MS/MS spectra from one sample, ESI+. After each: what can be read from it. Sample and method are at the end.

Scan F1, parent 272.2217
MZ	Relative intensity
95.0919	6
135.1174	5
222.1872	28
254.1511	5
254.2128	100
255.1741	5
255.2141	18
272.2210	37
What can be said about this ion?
Formula candidates: C15H30NO3+ (score 0.81, explains 28%). Top candidate: [M+H]+ of C15H29NO3. Assuming C15H30NO3+: fragments: 254.2128 C15H28NO2+, 135.1174 C10H15+. Losses from the precursor: H2O to 254.2128. It comes off at 3.4 min.

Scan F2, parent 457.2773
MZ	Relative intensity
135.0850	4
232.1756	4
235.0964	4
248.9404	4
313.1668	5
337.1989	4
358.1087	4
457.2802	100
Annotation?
Tentative composition C22H42NaO8+. Another ion of the same compound would help confirm this. It comes off at 6.1 min.

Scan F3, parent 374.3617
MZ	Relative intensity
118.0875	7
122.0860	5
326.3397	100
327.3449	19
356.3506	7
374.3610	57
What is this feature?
Formula candidates: C22H48NO3+ (score 0.81, explains 40%). Top candidate: [M+H]+ of C22H47NO3. Assuming C22H48NO3+: peaks explained: 356.3506 C22H46NO2+, 326.3397 C21H44NO+. It comes off at 6.2 min.

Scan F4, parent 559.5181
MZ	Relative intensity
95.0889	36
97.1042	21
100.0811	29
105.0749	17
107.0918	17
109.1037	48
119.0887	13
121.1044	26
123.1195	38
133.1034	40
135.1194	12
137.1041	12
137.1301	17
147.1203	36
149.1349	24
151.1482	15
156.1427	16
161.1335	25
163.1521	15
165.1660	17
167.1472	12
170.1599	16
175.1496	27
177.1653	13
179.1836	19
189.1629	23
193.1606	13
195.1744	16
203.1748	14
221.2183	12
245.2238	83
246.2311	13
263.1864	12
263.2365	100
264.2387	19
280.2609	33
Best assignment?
Tentative composition C36H67N2O2+. Another ion of the same compound would help confirm this. Some main peaks are unassigned, so the spectrum may be mixed. It comes off at 6.8 min.

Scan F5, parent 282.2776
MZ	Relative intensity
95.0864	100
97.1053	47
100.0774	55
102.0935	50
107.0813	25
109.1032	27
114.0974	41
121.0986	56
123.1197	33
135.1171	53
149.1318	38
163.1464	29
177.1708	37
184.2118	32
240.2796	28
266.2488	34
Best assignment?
Tentative composition C18H36NO+. Some main peaks are unassigned, so the spectrum may be mixed. It comes off at 7.6 min.

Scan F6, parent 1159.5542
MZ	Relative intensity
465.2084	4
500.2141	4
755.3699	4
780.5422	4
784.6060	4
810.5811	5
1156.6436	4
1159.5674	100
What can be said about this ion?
Tentative composition C72H80NaO12+. Another ion of the same compound would help confirm this. It comes off at 8.0 min.

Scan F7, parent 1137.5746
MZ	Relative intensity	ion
135.0827	45
173.0657	5
173.0978	35
174.0964	5
191.1129	7
285.1490	99	C18H21O3+
286.1486	25
325.1798	100	C21H25O3+
326.1817	32
327.1823	6
420.2270	5
569.2890	33
570.2623	9
570.3085	6
609.2548	8
609.3187	27
610.3134	10
611.3235	7
741.3674	6
810.5927	5
853.3864	11	C53H57O10+
853.4550	12
854.4092	6
893.4394	8
893.4832	6
894.4567	7
1137.5913	12
Identity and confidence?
Likely formula C72H80O12 ([M+H]+, ion C72H81O12+). It comes off at 8.0 min.

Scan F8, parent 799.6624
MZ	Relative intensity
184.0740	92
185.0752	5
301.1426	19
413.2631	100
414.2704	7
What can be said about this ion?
Ion formula C46H92N2O6P+; adduct and structure open. It comes off at 8.4 min.

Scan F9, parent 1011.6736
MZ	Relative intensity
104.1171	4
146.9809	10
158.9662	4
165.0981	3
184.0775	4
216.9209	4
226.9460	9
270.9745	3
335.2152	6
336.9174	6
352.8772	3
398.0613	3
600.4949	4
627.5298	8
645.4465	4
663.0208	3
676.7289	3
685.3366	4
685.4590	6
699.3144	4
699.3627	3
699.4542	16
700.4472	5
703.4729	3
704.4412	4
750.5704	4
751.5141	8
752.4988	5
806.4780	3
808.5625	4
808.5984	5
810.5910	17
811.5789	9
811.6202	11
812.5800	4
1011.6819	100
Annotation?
Losses from the precursor: C8H13NO5 to 808.5984. Low-mass fragments fit 104.1171 C4H14N3+. It comes off at 8.5 min.

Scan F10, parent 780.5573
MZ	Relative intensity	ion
146.9845	12	C4H4O4P+
158.9671	4
184.0742	100
185.0795	8
200.9530	9
226.9523	19
244.9813	5
597.4730	4
What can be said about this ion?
A weak lead: PC 36:5, C44H78NO8P, [M+H]+. A better scan would help confirm this. It comes off at 9.1 min.

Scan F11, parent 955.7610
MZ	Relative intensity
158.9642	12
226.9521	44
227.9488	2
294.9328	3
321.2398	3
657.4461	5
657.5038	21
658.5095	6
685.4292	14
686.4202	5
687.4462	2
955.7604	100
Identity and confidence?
Tentative composition C57H104NaO9+. A better scan would help confirm this. It comes off at 9.9 min.

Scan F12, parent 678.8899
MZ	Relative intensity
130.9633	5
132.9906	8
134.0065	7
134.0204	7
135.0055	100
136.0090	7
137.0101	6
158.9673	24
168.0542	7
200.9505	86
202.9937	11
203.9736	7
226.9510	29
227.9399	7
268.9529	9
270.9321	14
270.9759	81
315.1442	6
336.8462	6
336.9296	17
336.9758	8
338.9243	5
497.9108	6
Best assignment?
Reads as inorganic or metal-containing ion. It comes off at 11.3 min.

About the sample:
Source given for the study: animalia
MS platform: maXis
Preparation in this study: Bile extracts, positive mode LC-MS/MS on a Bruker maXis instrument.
Material: bile
Method: positive mode LC-MS/MS, maXis
Study: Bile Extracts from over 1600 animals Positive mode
